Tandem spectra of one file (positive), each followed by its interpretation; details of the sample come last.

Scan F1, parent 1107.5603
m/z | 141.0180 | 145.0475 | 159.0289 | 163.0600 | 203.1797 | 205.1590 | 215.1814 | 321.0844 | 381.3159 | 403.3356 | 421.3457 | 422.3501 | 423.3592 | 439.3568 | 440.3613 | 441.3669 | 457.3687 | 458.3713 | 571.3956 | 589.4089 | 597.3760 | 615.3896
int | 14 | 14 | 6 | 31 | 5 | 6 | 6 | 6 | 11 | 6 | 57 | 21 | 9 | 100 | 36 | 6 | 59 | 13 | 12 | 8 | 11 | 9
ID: Fragments: 439.3568 C30H47O2+, 421.3457 C30H45O+, 163.0600 C6H11O5+, 141.0180 C6H5O4+. [M+H]+ of C53H86O24; a weak lead is CC1(C)CC2C3=CCC4C5(C)CCC(OC6OC(C(=O)O)C(O)C(O)C6OC6OC(CO)C(O)C(O)C6O)C(C)(CO)C5CCC4(C)C3(C)CCC2(C)C(OC2OCC(O)C(O)C2OC2OC(CO)C(O)C(O)C2O)C1O or something close to it. Likely class: Organooxygen compounds. Confidence 0.53. Eluted at 5.4 min.
Chance of each structure for C53H86O24 [M+H]+: Soyasaponin A2, CC1(C)CC2C3=CCC4C5(C)CCC(OC6OC(C(=O)O)C(O)C(O)C6OC6OC(CO)C(O)C(O)C6O)C(C)(CO)C5CCC4(C)C3(C)CCC2(C)C(OC2OCC(O)C(OC3OC(CO)C(O)C(O)C3O)C2O)C1O, p=0.30 | CC1(C)CC2C3=CCC4C5(C)CCC(OC6OC(C(=O)O)C(O)C(O)C6OC6OC(CO)C(O)C(O)C6O)C(C)(CO)C5CCC4(C)C3(C)CCC2(C)C(OC2OCC(O)C(O)C2OC2OC(CO)C(O)C(O)C2O)C1O, p=0.15 | CC1(C)CC2C3=CCC4C5(C)CCC(OC6OC(C(=O)O)C(O)C(O)C6OC6OC(CO)C(O)C(O)C6OC6OC(CO)C(O)C(O)C6O)C(C)(CO)C5CCC4(C)C3(C)CCC2(C)C(OC2OCC(O)C(O)C2O)C1O, p=0.10 | other, p=0.45

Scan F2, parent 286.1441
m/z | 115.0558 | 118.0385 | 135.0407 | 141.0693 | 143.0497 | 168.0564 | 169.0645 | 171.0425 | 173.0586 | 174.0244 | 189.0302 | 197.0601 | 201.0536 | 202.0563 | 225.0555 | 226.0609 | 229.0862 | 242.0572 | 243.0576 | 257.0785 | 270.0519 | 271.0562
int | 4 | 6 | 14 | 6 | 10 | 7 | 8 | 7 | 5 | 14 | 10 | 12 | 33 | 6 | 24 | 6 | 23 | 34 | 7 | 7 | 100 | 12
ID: Composition C17H20NO3+; not identified further. Eluted at 3.6 min.

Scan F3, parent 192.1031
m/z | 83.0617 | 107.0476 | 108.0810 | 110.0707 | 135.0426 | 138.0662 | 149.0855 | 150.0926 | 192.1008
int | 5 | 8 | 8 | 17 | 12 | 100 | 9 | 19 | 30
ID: Losses from the precursor: C2H2O to 150.0926. By mass alone: 108.0810 C7H10N+. Eluted at 2.7 min.

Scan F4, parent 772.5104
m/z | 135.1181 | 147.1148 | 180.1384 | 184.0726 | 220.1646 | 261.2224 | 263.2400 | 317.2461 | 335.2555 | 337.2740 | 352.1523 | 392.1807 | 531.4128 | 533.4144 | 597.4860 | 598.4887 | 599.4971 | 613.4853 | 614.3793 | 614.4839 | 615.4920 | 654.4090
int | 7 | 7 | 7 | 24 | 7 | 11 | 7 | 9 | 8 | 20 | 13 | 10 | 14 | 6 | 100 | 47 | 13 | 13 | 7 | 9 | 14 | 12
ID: Main product ions: 654.4090 C35H61NO8P+, 392.1807 C17H31NO7P+, 337.2740 C21H37O3+, 184.0726 C5H15NO4P+. Tentative composition C41H75NO10P+. Likely class: Glycerophospholipids. Confidence 0.86. Eluted at 9.1 min.

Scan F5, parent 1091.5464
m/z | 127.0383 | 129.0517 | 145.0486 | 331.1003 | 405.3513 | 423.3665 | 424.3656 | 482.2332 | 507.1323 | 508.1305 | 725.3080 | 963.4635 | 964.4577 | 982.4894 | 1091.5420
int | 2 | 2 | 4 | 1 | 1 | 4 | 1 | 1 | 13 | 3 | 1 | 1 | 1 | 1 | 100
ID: Assigned ions: 725.3080 C28H53O21+, 145.0486 C6H9O4+, 129.0517 C4H10NaO3+, 127.0383 C6H7O3+. [M+Na]+ of C54H84O21; probably Soyasaponin bg, CC1=C(O)C(=O)CC(OC2CC(C)(C)CC3C4=CCC5C6(C)CCC(OC7OC(C(=O)O)C(O)C(O)C7OC7OC(CO)C(O)C(O)C7OC7OC(C)C(O)C(O)C7O)C(C)(CO)C6CCC5(C)C4(C)CCC23C)O1 or a near isomer. Likely class: Prenol lipids. Confidence 0.78. Eluted at 6.1 min.
Chance of each structure for C54H84O21 [M+Na]+: Soyasaponin bg, CC1=C(O)C(=O)CC(OC2CC(C)(C)CC3C4=CCC5C6(C)CCC(OC7OC(C(=O)O)C(O)C(O)C7OC7OC(CO)C(O)C(O)C7OC7OC(C)C(O)C(O)C7O)C(C)(CO)C6CCC5(C)C4(C)CCC23C)O1, p=0.78 | other, p=0.22

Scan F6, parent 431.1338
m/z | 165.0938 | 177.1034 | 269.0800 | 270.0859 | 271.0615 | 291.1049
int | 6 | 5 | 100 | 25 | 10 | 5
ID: Losses from the precursor: C6H10O5 to 269.0800. Eluted at 4.3 min.

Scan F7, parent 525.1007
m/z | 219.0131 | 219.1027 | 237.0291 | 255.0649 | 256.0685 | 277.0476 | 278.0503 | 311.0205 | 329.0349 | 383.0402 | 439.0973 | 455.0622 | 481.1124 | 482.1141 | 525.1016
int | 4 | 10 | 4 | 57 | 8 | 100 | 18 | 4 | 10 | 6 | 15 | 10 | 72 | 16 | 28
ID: Peaks explained: 439.0973 C21H20NaO9+, 255.0649 C15H11O4+. [M+Na]+ of C24H22O12; probably Malonyldaidzin, O=C(O)CC(=O)OCC1OC(Oc2ccc3c(=O)c(-c4ccc(O)cc4)coc3c2)C(O)C(O)C1O or a near isomer. Confidence 0.82. Eluted at 3.9 min.
Chance of each structure for C24H22O12 [M+Na]+: Malonyldaidzin, O=C(O)CC(=O)OCC1OC(Oc2ccc3c(=O)c(-c4ccc(O)cc4)coc3c2)C(O)C(O)C1O, p=0.43 | O=C(O)CC(=O)OCC1OC(Oc2cc(O)c3c(=O)c(-c4ccccc4)coc3c2)C(O)C(O)C1O, p=0.07 | other, p=0.50

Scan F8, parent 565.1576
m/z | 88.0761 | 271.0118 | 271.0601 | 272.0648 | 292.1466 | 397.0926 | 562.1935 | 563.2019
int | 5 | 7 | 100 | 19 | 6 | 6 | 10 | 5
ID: C26H29O14+; most likely C26H28O14 as [M+H]+. No structure assigned. This scan alone may not settle the call. Confidence 0.70. Eluted at 3.8 min.
Chance of each structure for C26H28O14 [M+H]+: Isovitexin 2''-O-arabinoside, O=c1cc(-c2ccc(O)cc2)oc2cc(O)c(C3OC(CO)C(O)C(O)C3OC3OCC(O)C(O)C3O)c(O)c12, p=0.06 | O=c1cc(-c2ccc(O)cc2)oc2c(C3OC(CO)C(O)C(O)C3OC3OCC(O)C(O)C3O)c(O)cc(O)c12, p=0.03 | O=c1cc(-c2ccc(O)cc2)oc2c(C3OC(CO)C(O)C(O)C3OC3OC(CO)C(O)C3O)c(O)cc(O)c12, p=0.03 | other, p=0.88

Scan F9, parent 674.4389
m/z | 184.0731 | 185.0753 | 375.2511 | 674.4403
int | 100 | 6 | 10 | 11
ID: Tentative composition C35H65NO9P+. Likely class: Glycerophospholipids. Confidence 0.84. Eluted at 7.7 min.

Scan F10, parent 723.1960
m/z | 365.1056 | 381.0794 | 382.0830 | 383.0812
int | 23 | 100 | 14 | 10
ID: Formula candidates: C27H40NaO21+, score 0.55. If right, neutral C27H40O21, [M+Na]+. Eluted at 0.3 min.

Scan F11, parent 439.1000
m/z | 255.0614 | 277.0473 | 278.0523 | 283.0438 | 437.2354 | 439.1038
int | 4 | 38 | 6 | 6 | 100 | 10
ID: Losses from the precursor: C6H10O5 to 277.0473. Composition C21H20NaO9+; not identified further. Much of the strong signal is not assigned to this ion. Eluted at 3.5 min.

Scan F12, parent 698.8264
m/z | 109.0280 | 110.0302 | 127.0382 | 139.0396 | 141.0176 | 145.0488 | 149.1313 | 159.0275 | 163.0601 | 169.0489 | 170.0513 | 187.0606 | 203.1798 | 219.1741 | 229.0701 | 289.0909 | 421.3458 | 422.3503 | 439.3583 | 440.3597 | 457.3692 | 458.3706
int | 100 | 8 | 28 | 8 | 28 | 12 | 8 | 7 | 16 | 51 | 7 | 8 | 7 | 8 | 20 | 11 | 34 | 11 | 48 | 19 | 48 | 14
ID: By mass alone: 149.1313 C11H17+, 109.0280 C6H5O2+. Eluted at 5.1 min.

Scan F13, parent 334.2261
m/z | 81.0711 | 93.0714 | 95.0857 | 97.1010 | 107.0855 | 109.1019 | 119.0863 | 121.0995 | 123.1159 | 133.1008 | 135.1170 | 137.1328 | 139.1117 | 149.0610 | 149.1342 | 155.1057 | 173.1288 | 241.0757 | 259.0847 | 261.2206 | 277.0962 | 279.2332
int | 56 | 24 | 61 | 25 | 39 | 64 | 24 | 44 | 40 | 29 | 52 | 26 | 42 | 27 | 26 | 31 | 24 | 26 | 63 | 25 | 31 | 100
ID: By mass alone: 139.1117 C9H15O+, 135.1170 C10H15+, 123.1159 C9H15+, 107.0855 C8H11+, 95.0857 C7H11+. Eluted at 6.4 min.

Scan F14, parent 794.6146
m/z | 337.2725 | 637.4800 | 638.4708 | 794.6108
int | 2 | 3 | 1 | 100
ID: Composition C44H85NNaO9+; not identified further. Another ion of the same compound would help confirm this. Eluted at 11.2 min.

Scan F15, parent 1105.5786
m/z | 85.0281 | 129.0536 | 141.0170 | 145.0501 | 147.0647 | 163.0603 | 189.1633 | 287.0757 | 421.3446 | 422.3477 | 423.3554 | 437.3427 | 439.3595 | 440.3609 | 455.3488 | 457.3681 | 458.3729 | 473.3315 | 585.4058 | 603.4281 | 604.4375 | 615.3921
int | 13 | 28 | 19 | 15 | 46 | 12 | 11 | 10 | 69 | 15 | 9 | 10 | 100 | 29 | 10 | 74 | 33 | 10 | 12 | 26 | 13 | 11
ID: Assigned ions: 457.3681 C30H49O3+, 421.3446 C30H45O+, 147.0647 C6H11O4+. Composition C54H89O23+; not identified further. Likely class: Prenol lipids. Confidence 0.99. Eluted at 4.7 min.

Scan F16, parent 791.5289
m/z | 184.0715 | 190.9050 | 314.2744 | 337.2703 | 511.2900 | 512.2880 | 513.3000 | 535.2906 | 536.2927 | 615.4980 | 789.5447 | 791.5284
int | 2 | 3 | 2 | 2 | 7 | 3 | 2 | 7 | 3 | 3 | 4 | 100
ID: Losses from the precursor: C6H8O6 to 615.4980. Tentative composition C42H77N2NaO8P+. Another ion of the same compound would help confirm this. Confidence 0.69. Eluted at 10.9 min.

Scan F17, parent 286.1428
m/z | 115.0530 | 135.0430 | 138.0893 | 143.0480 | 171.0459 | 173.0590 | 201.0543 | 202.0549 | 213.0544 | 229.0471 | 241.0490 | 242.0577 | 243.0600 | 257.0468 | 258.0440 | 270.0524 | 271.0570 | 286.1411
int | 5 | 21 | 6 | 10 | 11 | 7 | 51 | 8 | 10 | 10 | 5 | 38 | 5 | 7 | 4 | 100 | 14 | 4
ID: Composition C17H20NO3+; not identified further. Eluted at 4.5 min.

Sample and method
Source given for the study: food metagenome
Mass spectrometer: maXis
This injection: method: C18 reverse phase, positive ESI, maXis Impact HD; extract: ethanol-water
Title: GFOP - Food - Plate1-26;28
